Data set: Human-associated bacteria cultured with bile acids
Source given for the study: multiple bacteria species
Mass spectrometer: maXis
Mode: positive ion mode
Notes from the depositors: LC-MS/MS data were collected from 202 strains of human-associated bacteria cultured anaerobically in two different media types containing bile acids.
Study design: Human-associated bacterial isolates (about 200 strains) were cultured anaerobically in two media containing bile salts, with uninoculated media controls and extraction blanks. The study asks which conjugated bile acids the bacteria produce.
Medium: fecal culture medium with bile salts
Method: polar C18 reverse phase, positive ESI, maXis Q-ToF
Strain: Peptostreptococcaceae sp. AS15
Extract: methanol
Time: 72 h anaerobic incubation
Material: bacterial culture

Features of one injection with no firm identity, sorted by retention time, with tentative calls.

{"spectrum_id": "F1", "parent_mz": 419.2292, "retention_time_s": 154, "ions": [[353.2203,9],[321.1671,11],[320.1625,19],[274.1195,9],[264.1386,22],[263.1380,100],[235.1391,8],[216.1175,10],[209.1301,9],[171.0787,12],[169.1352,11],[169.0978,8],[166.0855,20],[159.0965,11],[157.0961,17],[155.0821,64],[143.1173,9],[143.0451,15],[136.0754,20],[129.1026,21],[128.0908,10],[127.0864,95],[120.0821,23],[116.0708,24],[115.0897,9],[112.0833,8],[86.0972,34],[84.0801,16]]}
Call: Peaks explained: 263.1380 C14H19N2O3+, 155.0821 C7H11N2O2+, 127.0864 C6H11N2O+. C21H31N4O5+; most likely C21H30N4O5 as [M+H]+. No structure assigned. Estimated probability 0.72.
Structure candidates for C21H30N4O5 [M+H]+, most likely first: CCC(C)C(NC(N)=O)C(=O)NC(Cc1ccccc1)C(=O)N1CCCC1C(=O)O (in silico) 8%; CC(C)CC(NC(N)=O)C(=O)NC(Cc1ccccc1)C(=O)N1CCCC1C(=O)O (in silico) 3%; something else 89%

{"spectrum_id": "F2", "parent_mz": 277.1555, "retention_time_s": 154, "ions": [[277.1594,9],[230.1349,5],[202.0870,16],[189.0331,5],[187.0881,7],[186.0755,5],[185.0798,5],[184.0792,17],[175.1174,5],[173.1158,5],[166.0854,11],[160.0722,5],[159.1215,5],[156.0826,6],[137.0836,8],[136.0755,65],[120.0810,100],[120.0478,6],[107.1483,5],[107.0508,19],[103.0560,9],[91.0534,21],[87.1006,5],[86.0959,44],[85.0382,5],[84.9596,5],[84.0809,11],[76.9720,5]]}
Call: Peaks explained: 136.0755 C8H10NO+, 120.0810 C8H10N+, 86.0959 C5H12N+. C15H21N2O3+; most likely C15H20N2O3 as [M+H]+. No structure assigned. Class: Carboxylic acids and derivatives. Estimated probability 0.81.

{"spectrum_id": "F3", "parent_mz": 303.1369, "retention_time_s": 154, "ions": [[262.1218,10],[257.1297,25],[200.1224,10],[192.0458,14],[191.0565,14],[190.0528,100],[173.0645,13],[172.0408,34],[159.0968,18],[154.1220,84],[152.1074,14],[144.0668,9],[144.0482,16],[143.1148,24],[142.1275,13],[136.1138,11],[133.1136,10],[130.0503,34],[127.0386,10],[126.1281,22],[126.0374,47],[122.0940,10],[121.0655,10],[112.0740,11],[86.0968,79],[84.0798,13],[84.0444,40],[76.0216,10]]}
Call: Main product ions: 190.0528 C7H12NO3S+, 154.1220 C9H16NO+, 130.0503 C5H8NO3+, 126.0374 C6H8NS+, 86.0968 C5H12N+, 84.0444 C4H6NO+. C13H23N2O4S+; most likely C13H22N2O4S as [M+H]+. No structure assigned. Estimated probability 0.74.
